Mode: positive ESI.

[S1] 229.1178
strong (>30%): 116.0704 [C5H10NO2+ (C5H7NO2 lost)] 86.0955 [C5H12N+ (C5H5NO4 lost)]
medium (5-30%): 191.1106 183.1177 169.0797 155.1165 [C8H15N2O+ (C2H2O3 lost)] 152.0536 141.1002 113.1008 87.0996 84.0436 [C4H6NO+ (C6H11NO3 lost)]
weak (<5%): 145.9344 86.0604 [C4H8NO+ (C6H9NO3 lost)] 84.0788
-> Ion formula probably C10H17N2O4+. Retention time: 122 s.

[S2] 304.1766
strong (>30%): 245.1287 [C14H17N2O2+ (CH5N3 lost)] 217.1330 [C13H17N2O+ (C2H5N3O lost)]
medium (5-30%): 304.1750 [precursor] 287.1459 246.1336 200.1065 [C13H14NO+ (C2H8N4O lost)] 175.0835 159.1128 [C7H15N2O2+ (C8H7N3 lost)] 143.1181 [C7H15N2O+ (C8H7N3O lost)] 132.1031 120.0807 [C8H10N+ (C7H12N4O2 lost)] 98.0607 [C5H8NO+] 91.0519 86.0959 [C5H12N+]
-> Likely N=C(N)NCCCC1NC(=O)C(Cc2ccccc2)NC1=O or a close isomer (C15H21N5O2, [M+H]+). Likely class: Carboxylic acids and derivatives. Retention time: 113 s.
Chance of each structure for C15H21N5O2 [M+H]+: N=C(N)NCCCC1NC(=O)C(Cc2ccccc2)NC1=O: 0.73; something else: 0.27

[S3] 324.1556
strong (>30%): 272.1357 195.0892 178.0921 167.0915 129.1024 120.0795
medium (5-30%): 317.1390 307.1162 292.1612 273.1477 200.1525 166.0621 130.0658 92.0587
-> By mass alone: 129.1024 C6H13N2O+. Ranked ion formulas (unconfirmed): C15H22N3O5+ 0.27. Retention time: 127 s.

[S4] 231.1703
strong (>30%): 116.0706 [C5H10NO2+ (C6H13NO lost)] 86.0954 [C5H12N+ (C6H11NO3 lost)]
medium (5-30%): 202.0899 132.1015 [C6H14NO2+ (C5H9NO lost)] 110.0704 85.0399 [C3H5N2O+ (C8H18O2 lost)]
weak (<5%): 181.0888 156.0785 154.0973 129.0707 125.0710 [C6H9N2O+ (C5H14O2 lost)] 118.0610 107.0603 [C6H7N2+ (C5H16O3 lost)] 84.9579
-> C11H23N2O3+; most likely C11H22N2O3 as [M+H]+. No structure assigned. Retention time: 110 s.

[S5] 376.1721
strong (>30%): 232.1203 [C13H16N2O2+•] 217.0800 [C8H13N2O5+ (C7H13NO3 lost)] 199.0717 [C8H11N2O4+ (C7H15NO4 lost)] 197.1289 [C10H17N2O2+ (C5H9NO6 lost)] 181.0608 [C8H9N2O3+ (C7H17NO5 lost)] 155.0831 143.0808 [C6H11N2O2+] 129.1036 127.0871 [C6H11N2O+] 102.0557 [C4H8NO2+] 86.0947 84.0438 [C4H6NO+]
medium (5-30%): 341.1709 150.0903 [C9H12NO+]
-> Ion formula probably C15H26N3O8+. Retention time: 113 s.
Chance of each structure for C15H25N3O8 [M+H]+: Glu-Asp-Leu, CC(C)CC(NC(=O)C(CC(=O)O)NC(=O)C(N)CCC(=O)O)C(=O)O: 0.14; Glu-Asp-Ile, CCC(C)C(NC(=O)C(CC(=O)O)NC(=O)C(N)CCC(=O)O)C(=O)O: 0.07; Asp-Glu-Leu, CC(C)CC(NC(=O)C(CCC(=O)O)NC(=O)C(N)CC(=O)O)C(=O)O: 0.07; Asp-Glu-Ile, CCC(C)C(NC(=O)C(CCC(=O)O)NC(=O)C(N)CC(=O)O)C(=O)O: 0.05; something else: 0.67

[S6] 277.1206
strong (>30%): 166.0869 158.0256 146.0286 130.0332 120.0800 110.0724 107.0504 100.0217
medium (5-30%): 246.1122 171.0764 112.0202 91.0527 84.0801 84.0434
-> By mass alone: 120.0800 C8H10N+, 84.0801 C5H10N+, 84.0434 C4H6NO+. Retention time: 125 s.

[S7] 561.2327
strong (>30%): 417.1799 304.1342 249.1096 [C8H18N4O3P+] 248.1149 247.1104 188.0717 171.0766 143.0800
medium (5-30%): 419.1731 [C21H28N2O5P+ (C2H10N2O5 lost)] 368.2031 185.1613 173.1248 155.0812 [C7H11N2O2+] 118.0661
-> Ion formula probably C23H38N4O10P+. A better scan would help confirm this. Retention time: 121 s.

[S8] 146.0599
strong (>30%): 118.0648 [C8H8N+ (CO lost)] 117.0578 [C8H7N+•] 91.0529
medium (5-30%): 144.0815 143.0719 116.0571 115.0558 103.0528 92.0569
weak (<5%): 127.0523 119.0676 99.0849 84.9600 80.0499
-> Ion formula C9H8NO+; adduct and structure open. A better scan would help confirm this. Retention time: 114 s.

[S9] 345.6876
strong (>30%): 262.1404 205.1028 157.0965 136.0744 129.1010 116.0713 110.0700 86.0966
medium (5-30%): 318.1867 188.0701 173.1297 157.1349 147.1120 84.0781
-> By mass alone: 86.0966 C5H12N+. Retention time: 129 s.

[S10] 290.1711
strong (>30%): 215.1407 143.1131 134.0703 [C7H8N3+ (C5H16O5 lost)] 132.1013 [C6H14NO2+ (C6H10N2O3 lost)] 131.0821 [C5H11N2O2+ (C7H13NO3 lost)] 129.1023 [C6H13N2O+ (C6H11NO4 lost)] 86.0960 [C5H12N+] 84.0798 [C5H10N+] 84.0439 [C4H6NO+]
medium (5-30%): 240.1291 195.0812 189.1215 136.0796 96.0802 [C6H10N+ (C6H14N2O5 lost)]
-> C12H24N3O5+; most likely C12H23N3O5 as [M+H]+. No structure assigned. Retention time: 121 s.

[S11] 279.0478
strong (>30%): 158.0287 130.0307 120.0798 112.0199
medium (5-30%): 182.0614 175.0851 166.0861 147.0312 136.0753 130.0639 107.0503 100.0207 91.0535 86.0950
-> By mass alone: 91.0535 C7H7+. Retention time: 126 s.

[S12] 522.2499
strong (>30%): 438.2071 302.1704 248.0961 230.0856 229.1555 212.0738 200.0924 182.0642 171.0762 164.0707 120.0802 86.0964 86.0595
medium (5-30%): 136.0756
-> By mass alone: 136.0756 C8H10NO+, 120.0802 C8H10N+, 86.0964 C5H12N+, 86.0595 C4H8NO+. Retention time: 148 s.

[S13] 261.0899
strong (>30%): 244.1675 196.0804 195.0755 [C9H11N2O3+ (CH6OS lost)] 167.0802 [C8H11N2O2+ (C2H6O2S lost)] 129.1022 [C6H13N2O+ (C4H4O3S lost)] 111.0552 [C5H7N2O+ (C5H10O3S lost)] 86.0962 [C5H12N+ (C5H5NO4S lost)] 84.0802 [C5H10N+ (C5H7NO4S lost)]
medium (5-30%): 244.1025 160.1159 150.0562 137.1083 130.0857 [C6H12NO2+ (C4H5NO2S lost)] 94.0674
-> Ion formula probably C10H17N2O4S+. Retention time: 129 s.

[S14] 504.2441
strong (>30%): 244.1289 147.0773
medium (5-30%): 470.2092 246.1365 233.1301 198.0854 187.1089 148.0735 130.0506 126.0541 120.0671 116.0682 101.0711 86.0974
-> Ion formula C24H34N5O7+; adduct and structure open. A better scan would help confirm this. Retention time: 111 s.

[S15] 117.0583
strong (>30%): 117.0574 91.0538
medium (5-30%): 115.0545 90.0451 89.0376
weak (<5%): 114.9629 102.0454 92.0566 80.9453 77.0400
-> By mass alone: 89.0376 C7H5+. Retention time: 123 s.

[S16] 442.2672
strong (>30%): 230.1133 [C9H16N3O4+] 213.0866 [C9H13N2O4+]
medium (5-30%): 329.1876 232.1177 231.1188 185.1640 [C10H21N2O+] 155.0862 146.0607 136.0755 [C8H10NO+] 133.0615 129.1031 116.0716 110.0712 [C5H8N3+] 86.0954 [C5H12N+]
-> Ion formula probably C20H36N5O6+. Retention time: 120 s.

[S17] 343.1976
strong (>30%): 183.1498 [C10H19N2O+ (C5H8N2O4 lost)] 155.0812 [C7H11N2O2+ (C8H16N2O3 lost)] 129.1001 127.0861 [C6H11N2O+] 110.0724 86.0953 [C5H12N+]
medium (5-30%): 266.1527 223.1394 [C7H19N4O4+ (C8H8O lost)] 209.1067 [C14H13N2+ (CH14N2O5 lost)] 201.1288 189.1244 [C11H15N3+•] 157.1329 [C8H17N2O+ (C7H10N2O4 lost)] 84.0809 [C5H10N+] 84.0421
-> Ion formula probably C15H27N4O5+. Retention time: 115 s.

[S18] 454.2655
strong (>30%): 215.1400 [C13H17N3+•] 129.1019 [C6H13N2O+]
medium (5-30%): 454.2680 [precursor] 254.1521 [C14H22O4+•] 244.1279 [C10H18N3O4+] 240.1336 [C11H18N3O3+] 188.0928 [C9H10N5+] 187.1063 [C8H15N2O3+] 169.1337 [C9H17N2O+] 156.0786 155.0809 [C7H11N2O2+] 120.0818 86.0975 84.0786
-> C21H36N5O6+; most likely C21H35N5O6 as [M+H]+. No structure assigned. Likely class: Polypeptides. A better scan would help confirm this. Retention time: 111 s.
Chance of each structure for C21H35N5O6 [M+H]+: CC(C)C(NC(=O)C1CCCN1C(=O)C(CCCCN)NC(=O)C1CCC(=O)N1)C(=O)O (in silico): 0.18; something else: 0.82

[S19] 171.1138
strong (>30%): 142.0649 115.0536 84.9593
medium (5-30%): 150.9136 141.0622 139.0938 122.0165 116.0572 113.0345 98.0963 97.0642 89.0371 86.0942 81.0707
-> Ion formula probably C8H15N2O2+. Much of the strong signal is not assigned to this ion. Retention time: 123 s.

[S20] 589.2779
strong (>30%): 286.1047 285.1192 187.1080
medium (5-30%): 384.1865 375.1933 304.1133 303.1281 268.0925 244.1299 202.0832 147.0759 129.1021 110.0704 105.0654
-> By mass alone: 147.0759 C5H11N2O3+, 129.1021 C6H13N2O+, 110.0704 C5H8N3+, 105.0654 C3H9N2O2+. Retention time: 133 s.

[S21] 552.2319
strong (>30%): 203.1023 [C8H15N2O4+] 136.0750 [C8H10NO+]
medium (5-30%): 285.1180 244.1329 [C15H18NO2+] 227.1045 226.1593 [C16H20N+] 204.1023 [C12H14NO2+] 192.1042 189.0862 [C7H13N2O4+] 171.0773 155.0803 [C7H11N2O2+] 137.0781 110.0729 86.0578
-> C24H34N5O10+; most likely C24H33N5O10 as [M+H]+. No structure assigned. Likely class: Polypeptides. A better scan would help confirm this. Retention time: 132 s.
Chance of each structure for C24H33N5O10 [M+H]+: CC(NC(=O)C(N)CC(=O)O)C(=O)NC(Cc1ccc(O)cc1)C(=O)N1CCCC1C(=O)NC(CO)C(=O)O: 0.44; something else: 0.56

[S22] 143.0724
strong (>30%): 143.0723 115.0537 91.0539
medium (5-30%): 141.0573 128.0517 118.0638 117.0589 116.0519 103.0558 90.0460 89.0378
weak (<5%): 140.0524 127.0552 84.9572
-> By mass alone: 115.0537 C9H7+, 89.0378 C7H5+. Retention time: 120 s.

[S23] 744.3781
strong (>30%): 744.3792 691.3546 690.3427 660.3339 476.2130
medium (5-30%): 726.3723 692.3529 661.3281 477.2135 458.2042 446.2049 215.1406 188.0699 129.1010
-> Mass differences fit 3 H2O to 690.3427. Retention time: 115 s.

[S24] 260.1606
strong (>30%): 132.1017 [C6H14NO2+ (C5H8N2O2 lost)] 86.0961 [C5H12N+ (C6H10N2O4 lost)]
medium (5-30%): 210.1622 189.1263 [C11H15N3+•] 167.0860 158.0900 144.1222 143.1177 [C7H15N2O+ (C4H7NO3 lost)] 129.1025 [C6H13N2O+ (C5H9NO3 lost)] 120.0797 [C8H10N+ (C3H12N2O4 lost)] 110.0705 [C5H8N3+ (C6H14O4 lost)] 101.0689 84.0786 84.0437 [C4H6NO+ (C7H16N2O3 lost)]
-> C11H22N3O4+; most likely C11H21N3O4 as [M+H]+. No structure assigned. Retention time: 110 s.
Chance of each structure for C11H21N3O4 [M+H]+: Gly-Ala-Ile, CCC(C)C(NC(=O)C(C)NC(=O)CN)C(=O)O: 0.19; Ala-Gly-Ile, CCC(C)C(NC(=O)CNC(=O)C(C)N)C(=O)O: 0.05; Gly-Ile-Ala, CCC(C)C(NC(=O)CN)C(=O)NC(C)C(=O)O: 0.03; something else: 0.73

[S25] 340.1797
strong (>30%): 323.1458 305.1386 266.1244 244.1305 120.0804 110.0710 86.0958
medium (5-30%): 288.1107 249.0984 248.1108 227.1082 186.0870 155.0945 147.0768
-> By mass alone: 120.0804 C8H10N+, 86.0958 C5H12N+. Retention time: 130 s.

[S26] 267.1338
strong (>30%): 120.0808 [C8H10N+ (C5H9NO4 lost)]
medium (5-30%): 211.1462 188.0711 [C11H10NO2+ (C2H9NO2 lost)] 183.1467 175.1183 166.0864 [C9H12NO2+ (C4H7NO2 lost)] 160.9948 146.0646 121.0873 [C8H11N+•] 107.0485 [C7H7O+ (C6H12N2O3 lost)] 103.0527 86.0980 85.0753 [C4H9N2+ (C9H10O4 lost)] 75.0618
-> C13H19N2O4+; most likely C13H18N2O4 as [M+H]+. No structure assigned. Likely class: Carboxylic acids and derivatives. Retention time: 118 s.

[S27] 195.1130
strong (>30%): 195.1124 [precursor] 98.0594 [C5H8NO+ (C5H7NO lost)]
medium (5-30%): 135.0454 110.0706 107.0479 [C7H7O+ (C3H8N2O lost)] 99.0622
weak (<5%): 165.0875 153.0746 149.1071 124.0903 122.0848 103.0540 91.0537 86.0940
-> Ion formula C10H15N2O2+; adduct and structure open. A better scan would help confirm this. Retention time: 129 s.

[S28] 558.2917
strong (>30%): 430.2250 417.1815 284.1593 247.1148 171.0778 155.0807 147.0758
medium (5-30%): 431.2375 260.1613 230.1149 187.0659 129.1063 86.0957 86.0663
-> By mass alone: 147.0758 C5H11N2O3+, 86.0957 C5H12N+. Retention time: 127 s.

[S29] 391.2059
strong (>30%): 357.1999 309.1819 [C16H25N2O4+ (CH6O4 lost)] 216.1241 189.0878
medium (5-30%): 355.1854 [C17H27N2O6+ (2 H2O lost)] 339.1924 307.1637 [C16H23N2O4+ (CH8O4 lost)] 231.1686 [C11H23N2O3+ (C6H8O5 lost)] 230.1378 [C11H20NO4+ (C6H11NO4 lost)] 198.1121 [C10H16NO3+ (C7H15NO5 lost)] 182.1157 177.1022 [C10H13N2O+] 150.0918 [C9H12NO+] 120.0805 [C8H10N+]
-> Ion formula probably C17H31N2O8+. A better scan would help confirm this. Retention time: 128 s.

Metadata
Source: Cutibacterium acnes
Mass spectrometer: maXis
Medium: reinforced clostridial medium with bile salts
Extract: methanol
Material: bacterial culture
Strain: Propionibacterium acnes HL086PA1
Method: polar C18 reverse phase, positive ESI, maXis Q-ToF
Time: 72 h anaerobic incubation
Study: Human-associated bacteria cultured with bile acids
